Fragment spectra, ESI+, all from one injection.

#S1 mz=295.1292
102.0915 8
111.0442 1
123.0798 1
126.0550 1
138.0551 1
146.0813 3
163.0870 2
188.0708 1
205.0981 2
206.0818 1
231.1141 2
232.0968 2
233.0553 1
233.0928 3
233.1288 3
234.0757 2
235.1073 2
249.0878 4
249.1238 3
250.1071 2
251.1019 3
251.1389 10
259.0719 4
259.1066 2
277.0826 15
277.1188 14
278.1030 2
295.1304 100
Composition C14H19N2O5+; not identified further. Observed at 1.0 min.
Assigned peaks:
- m/z 295.1304 C14H19N2O5+ precursor
- m/z 278.1030 C14H16NO5+ (loss of NH3)
- m/z 277.1188 C14H17N2O4+ (loss of H2O)
- m/z 251.1389 C13H19N2O3+ (loss of CO2)
- m/z 251.1019 C12H15N2O4+ (loss of C2H4O)
- m/z 250.1071 C13H16NO4+ (loss of CH3NO)
- m/z 249.1238 C13H17N2O3+ (loss of CH2O2)
- m/z 249.0878 C12H13N2O4+ (loss of C2H6O)
- m/z 235.1073 C12H15N2O3+ (loss of C2H4O2)
- m/z 234.0757 C12H12NO4+ (loss of C2H7NO)
- m/z 233.1288 C13H17N2O2+ (loss of CH2O3)
- m/z 233.0928 C12H13N2O3+ (loss of C2H6O2)
- m/z 233.0553 C11H9N2O4+ (loss of C3H10O)
- m/z 232.0968 C13H14NO3+ (loss of CH5NO2)
- m/z 206.0818 C11H12NO3+ (loss of C3H7NO2)
- m/z 205.0981 C11H13N2O2+ (loss of C3H6O3)
- m/z 188.0708 C11H10NO2+
- m/z 163.0870 C9H11N2O+
- m/z 146.0813 C6H12NO3+
- m/z 138.0551 C7H8NO2+
- m/z 126.0550 C6H8NO2+
- m/z 111.0442 C6H7O2+
- m/z 102.0915 C5H12NO+

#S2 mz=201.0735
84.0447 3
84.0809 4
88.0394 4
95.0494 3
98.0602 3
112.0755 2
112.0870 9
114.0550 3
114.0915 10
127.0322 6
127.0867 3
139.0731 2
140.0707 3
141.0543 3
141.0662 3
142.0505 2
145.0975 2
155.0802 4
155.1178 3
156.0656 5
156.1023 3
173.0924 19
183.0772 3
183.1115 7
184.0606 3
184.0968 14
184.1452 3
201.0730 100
By mass alone: 156.0656 C7H10NO3+, 142.0505 C6H8NO3+, 141.0662 C6H9N2O2+, 141.0543 C7H9O3+, 127.0867 C6H11N2O+, 98.0602 C5H8NO+, 84.0447 C4H6NO+. No confident formula. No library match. Observed at 0.9 min.

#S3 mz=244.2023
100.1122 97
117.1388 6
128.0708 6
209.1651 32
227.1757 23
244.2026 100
Tentatively N'-(6-aminohexyl)hexanediamide, NCCCCCCNC(=O)CCCCC(N)=O (C12H25N3O2, [M+H]+). Observed at 1.0 min.
Assigned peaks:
- m/z 244.2026 C12H26N3O2+ precursor
- m/z 227.1757 C12H23N2O2+ (loss of NH3)
- m/z 209.1651 C12H21N2O+ (loss of H2O + NH3)
- m/z 128.0708 C6H10NO2+
- m/z 117.1388 C6H17N2+
- m/z 100.1122 C6H14N+
Chance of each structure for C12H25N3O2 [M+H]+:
- 0.51 N'-(6-aminohexyl)hexanediamide, NCCCCCCNC(=O)CCCCC(N)=O
- 0.49 not listed

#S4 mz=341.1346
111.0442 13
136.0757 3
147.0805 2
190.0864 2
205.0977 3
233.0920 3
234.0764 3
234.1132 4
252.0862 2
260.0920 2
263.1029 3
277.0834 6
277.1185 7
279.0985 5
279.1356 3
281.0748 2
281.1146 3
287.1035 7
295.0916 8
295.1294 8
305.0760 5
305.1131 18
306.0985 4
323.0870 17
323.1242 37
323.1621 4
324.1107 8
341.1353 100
Ion C15H21N2O7+, likely [M+H]+ of C15H20N2O7; structure open. Likely class: Carboxylic acids and derivatives. Observed at 1.1 min.
Assigned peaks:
- m/z 341.1353 C15H21N2O7+ precursor
- m/z 323.1242 C15H19N2O6+ (loss of H2O)
- m/z 305.1131 C15H17N2O5+ (loss of 2 H2O)
- m/z 295.1294 C14H19N2O5+ (loss of CH2O2)
- m/z 287.1035 C15H15N2O4+ (loss of 3 H2O)
- m/z 279.0985 C13H15N2O5+ (loss of C2H6O2)
- m/z 277.1185 C14H17N2O4+ (loss of CH2O2 + H2O)
- m/z 263.1029 C13H15N2O4+ (loss of C2H6O3)
- m/z 260.0920 C14H14NO4+ (loss of CH7NO3)
- m/z 252.0862 C12H14NO5+ (loss of C3H7NO2)
- m/z 234.1132 C13H16NO3+
- m/z 234.0764 C12H12NO4+
- m/z 233.0920 C12H13N2O3+
- m/z 205.0977 C11H13N2O2+
- m/z 190.0864 C11H12NO2+
- m/z 147.0805 C10H11O+
- m/z 136.0757 C8H10NO+
- m/z 111.0442 C6H7O2+

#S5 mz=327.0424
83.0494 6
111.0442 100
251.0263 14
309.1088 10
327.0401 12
By mass alone: 111.0442 C6H7O2+, 83.0494 C5H7O+. Candidate ion formulas, none certain: C18H12ClO4+ (score 0.10, explains 46%). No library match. Observed at 0.9 min.

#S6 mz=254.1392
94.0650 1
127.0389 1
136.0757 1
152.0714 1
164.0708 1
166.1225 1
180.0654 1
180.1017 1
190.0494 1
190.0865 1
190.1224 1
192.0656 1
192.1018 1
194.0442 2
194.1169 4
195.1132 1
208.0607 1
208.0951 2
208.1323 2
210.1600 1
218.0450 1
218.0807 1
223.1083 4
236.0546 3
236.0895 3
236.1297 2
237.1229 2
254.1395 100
Composition C13H20NO4+; not identified further. This ion alone may not settle the call. Observed at 0.9 min.

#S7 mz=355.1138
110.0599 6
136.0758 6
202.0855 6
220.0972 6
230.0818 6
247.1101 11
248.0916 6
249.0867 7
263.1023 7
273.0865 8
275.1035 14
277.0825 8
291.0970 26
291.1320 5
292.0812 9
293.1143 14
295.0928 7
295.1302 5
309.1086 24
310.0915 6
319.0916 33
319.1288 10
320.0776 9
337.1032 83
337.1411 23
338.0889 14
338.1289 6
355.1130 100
Ion C15H19N2O8+, likely [M+H]+ of C15H18N2O8; structure open. Observed at 1.1 min.
Assigned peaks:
- m/z 355.1130 C15H19N2O8+ precursor
- m/z 337.1032 C15H17N2O7+ (loss of H2O)
- m/z 320.0776 C15H14NO7+ (loss of H2O + NH3)
- m/z 310.0915 C14H16NO7+ (loss of CH3NO)
- m/z 309.1086 C14H17N2O6+ (loss of CH2O2)
- m/z 295.0928 C13H15N2O6+ (loss of C2H4O2)
- m/z 293.1143 C14H17N2O5+ (loss of CH2O3)
- m/z 292.0812 C14H14NO6+ (loss of CH5NO2)
- m/z 291.0970 C14H15N2O5+ (loss of CH2O2 + H2O)
- m/z 277.0825 C13H13N2O5+ (loss of C2H6O3)
- m/z 275.1035 C14H15N2O4+ (loss of CH4O4)
- m/z 273.0865 C14H13N2O4+ (loss of CH6O4)
- m/z 263.1023 C13H15N2O4+ (loss of C2H4O4)
- m/z 249.0867 C12H13N2O4+
- m/z 248.0916 C13H14NO4+
- m/z 230.0818 C13H12NO3+
- m/z 220.0972 C12H14NO3+
- m/z 202.0855 C12H12NO2+
- m/z 136.0758 C8H10NO+
- m/z 110.0599 C6H8NO+

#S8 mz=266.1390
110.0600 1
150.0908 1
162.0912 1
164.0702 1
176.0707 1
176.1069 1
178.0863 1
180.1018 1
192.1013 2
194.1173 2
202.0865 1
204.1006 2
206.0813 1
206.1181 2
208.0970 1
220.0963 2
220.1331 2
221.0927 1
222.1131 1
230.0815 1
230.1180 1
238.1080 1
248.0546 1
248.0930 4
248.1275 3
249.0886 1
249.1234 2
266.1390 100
Composition C14H20NO4+; not identified further. Observed at 1.1 min.
Assigned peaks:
- m/z 266.1390 C14H20NO4+ precursor
- m/z 248.1275 C14H18NO3+ (loss of H2O)
- m/z 238.1080 C12H16NO4+ (loss of C2H4)
- m/z 230.1180 C14H16NO2+ (loss of 2 H2O)
- m/z 222.1131 C12H16NO3+ (loss of C2H4O)
- m/z 220.1331 C13H18NO2+ (loss of CH2O2)
- m/z 220.0963 C12H14NO3+ (loss of C2H6O)
- m/z 208.0970 C11H14NO3+ (loss of C3H6O)
- m/z 206.1181 C12H16NO2+ (loss of C2H4O2)
- m/z 206.0813 C11H12NO3+ (loss of C3H8O)
- m/z 202.0865 C12H12NO2+ (loss of C2H8O2)
- m/z 194.1173 C11H16NO2+ (loss of C3H4O2)
- m/z 192.1013 C11H14NO2+ (loss of C3H6O2)
- m/z 180.1018 C10H14NO2+ (loss of C4H6O2)
- m/z 178.0863 C10H12NO2+ (loss of C4H8O2)
- m/z 176.1069 C11H14NO+ (loss of C3H6O3)
- m/z 176.0707 C10H10NO2+ (loss of C4H10O2)
- m/z 164.0702 C9H10NO2+
- m/z 162.0912 C10H12NO+
- m/z 150.0908 C9H12NO+
- m/z 110.0600 C6H8NO+

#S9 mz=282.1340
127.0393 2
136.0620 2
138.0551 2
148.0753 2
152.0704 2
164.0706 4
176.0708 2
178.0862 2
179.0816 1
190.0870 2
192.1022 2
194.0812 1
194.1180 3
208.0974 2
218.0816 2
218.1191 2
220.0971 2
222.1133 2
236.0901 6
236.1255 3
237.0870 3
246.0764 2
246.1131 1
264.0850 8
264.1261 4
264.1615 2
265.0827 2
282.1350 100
Tentative composition C14H20NO5+. This ion alone may not settle the call. Observed at 1.0 min.
Assigned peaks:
- m/z 282.1350 C14H20NO5+ precursor
- m/z 246.1131 C14H16NO3+ (loss of 2 H2O)
- m/z 222.1133 C12H16NO3+ (loss of C2H4O2)
- m/z 220.0971 C12H14NO3+ (loss of C2H6O2)
- m/z 218.0816 C12H12NO3+ (loss of C2H8O2)
- m/z 208.0974 C11H14NO3+ (loss of C3H6O2)
- m/z 194.1180 C11H16NO2+ (loss of C3H4O3)
- m/z 194.0812 C10H12NO3+ (loss of C4H8O2)
- m/z 192.1022 C11H14NO2+ (loss of C3H6O3)
- m/z 190.0870 C11H12NO2+ (loss of C3H8O3)
- m/z 178.0862 C10H12NO2+
- m/z 176.0708 C10H10NO2+
- m/z 164.0706 C9H10NO2+
- m/z 152.0704 C8H10NO2+
- m/z 148.0753 C9H10NO+
- m/z 138.0551 C7H8NO2+
- m/z 127.0393 C6H7O3+

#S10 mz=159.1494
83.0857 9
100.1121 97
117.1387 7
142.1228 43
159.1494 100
[M+H]+ of C8H18N2O, probably N-(6-aminohexyl)acetamide, CC(=O)NCCCCCCN. Observed at 0.9 min.
Assigned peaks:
- m/z 159.1494 C8H19N2O+ precursor
- m/z 142.1228 C8H16NO+ (loss of NH3)
- m/z 117.1387 C6H17N2+ (loss of C2H2O)
- m/z 100.1121 C6H14N+ from *CCCCCCN
- m/z 83.0857 C6H11+ (loss of C2H8N2O)
Chance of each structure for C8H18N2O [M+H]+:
- 0.74 N-(6-aminohexyl)acetamide, CC(=O)NCCCCCCN
- 0.26 not listed

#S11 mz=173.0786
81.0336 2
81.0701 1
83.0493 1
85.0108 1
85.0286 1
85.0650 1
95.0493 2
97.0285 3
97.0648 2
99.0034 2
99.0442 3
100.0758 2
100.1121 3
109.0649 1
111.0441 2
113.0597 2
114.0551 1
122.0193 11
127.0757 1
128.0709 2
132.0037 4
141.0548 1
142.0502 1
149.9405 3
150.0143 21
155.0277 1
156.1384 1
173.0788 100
Tentative composition C6H14NaO4+. Observed at 1.1 min.

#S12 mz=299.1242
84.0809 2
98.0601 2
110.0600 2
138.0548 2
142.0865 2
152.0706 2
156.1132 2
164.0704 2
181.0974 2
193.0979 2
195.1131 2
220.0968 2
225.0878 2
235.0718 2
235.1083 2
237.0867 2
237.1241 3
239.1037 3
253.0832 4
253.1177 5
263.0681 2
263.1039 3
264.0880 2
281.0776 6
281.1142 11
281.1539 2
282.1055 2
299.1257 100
Tentative composition C13H19N2O6+. Observed at 0.9 min.
Assigned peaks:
- m/z 299.1257 C13H19N2O6+ precursor
- m/z 281.1142 C13H17N2O5+ (loss of H2O)
- m/z 253.1177 C12H17N2O4+ (loss of CH2O2)
- m/z 239.1037 C11H15N2O4+ (loss of C2H4O2)
- m/z 237.1241 C12H17N2O3+ (loss of CH2O3)
- m/z 237.0867 C11H13N2O4+ (loss of C2H6O2)
- m/z 235.1083 C12H15N2O3+ (loss of CH2O2 + H2O)
- m/z 235.0718 C11H11N2O4+ (loss of C2H8O2)
- m/z 225.0878 C10H13N2O4+ (loss of C3H6O2)
- m/z 220.0968 C12H14NO3+ (loss of CH5NO3)
- m/z 195.1131 C10H15N2O2+
- m/z 193.0979 C10H13N2O2+
- m/z 181.0974 C9H13N2O2+
- m/z 164.0704 C9H10NO2+
- m/z 152.0706 C8H10NO2+
- m/z 142.0865 C7H12NO2+
- m/z 138.0548 C7H8NO2+
- m/z 110.0600 C6H8NO+
- m/z 98.0601 C5H8NO+
- m/z 84.0809 C5H10N+

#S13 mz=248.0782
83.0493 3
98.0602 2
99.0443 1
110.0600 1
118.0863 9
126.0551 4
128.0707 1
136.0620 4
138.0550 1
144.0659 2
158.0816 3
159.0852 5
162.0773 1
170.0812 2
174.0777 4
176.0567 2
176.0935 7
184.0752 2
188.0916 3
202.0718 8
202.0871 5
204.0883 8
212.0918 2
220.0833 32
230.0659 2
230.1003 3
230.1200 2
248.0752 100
Neutral losses: CO to 220.0833, CO2 to 204.0883, CH2O2 to 202.0718, C2H2O3 to 174.0777. Candidate ion formulas, none certain: C10H10N5O3+ (score 0.88, explains 51%). The first would be C10H9N5O3 as [M+H]+. Under C10H10N5O3+: fragments: 220.0833 C9H10N5O2+, 204.0883 C9H10N5O+, 202.0718 C9H8N5O+, 176.0935 C8H10N5+, 176.0567 C7H6N5O+, 174.0777 C8H8N5+, 162.0773 C7H8N5+, 138.0550 C7H8NO2+, 136.0620 C5H6N5+, 126.0551 C6H8NO2+, 110.0600 C6H8NO+, 99.0443 C5H7O2+, 83.0493 C5H7O+. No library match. Observed at 0.9 min.

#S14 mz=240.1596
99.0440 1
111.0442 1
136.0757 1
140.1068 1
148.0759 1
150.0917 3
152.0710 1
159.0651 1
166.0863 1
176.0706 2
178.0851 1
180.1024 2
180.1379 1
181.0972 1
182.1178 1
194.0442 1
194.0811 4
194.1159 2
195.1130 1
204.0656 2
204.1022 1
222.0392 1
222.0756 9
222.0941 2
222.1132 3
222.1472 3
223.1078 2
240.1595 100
Tentative composition C13H22NO3+. This scan alone may not settle the call. Observed at 1.1 min.

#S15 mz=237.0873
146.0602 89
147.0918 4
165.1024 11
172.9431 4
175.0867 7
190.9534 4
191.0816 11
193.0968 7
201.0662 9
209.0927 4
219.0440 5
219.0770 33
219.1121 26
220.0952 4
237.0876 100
Ion C11H13N2O4+, likely [M+H]+ of C11H12N2O4; structure open. This scan alone may not settle the call. Observed at 1.0 min.
Assigned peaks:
- m/z 237.0876 C11H13N2O4+ precursor
- m/z 219.0770 C11H11N2O3+ (loss of H2O)
- m/z 209.0927 C10H13N2O3+ (loss of CO)
- m/z 201.0662 C11H9N2O2+ (loss of 2 H2O)
- m/z 193.0968 C10H13N2O2+ (loss of CO2)
- m/z 191.0816 C10H11N2O2+ (loss of CH2O2)
- m/z 175.0867 C10H11N2O+ (loss of CH2O3)
- m/z 165.1024 C9H13N2O+ (loss of C2O3)
- m/z 147.0918 C9H11N2+ (loss of C2H2O4)
- m/z 146.0602 C9H8NO+ (loss of C2H5NO3)

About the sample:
Source given for the study: environmental samples
Acquired on: Q Exactive
Extract: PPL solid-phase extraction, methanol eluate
Setting: dark incubation experiment
Material: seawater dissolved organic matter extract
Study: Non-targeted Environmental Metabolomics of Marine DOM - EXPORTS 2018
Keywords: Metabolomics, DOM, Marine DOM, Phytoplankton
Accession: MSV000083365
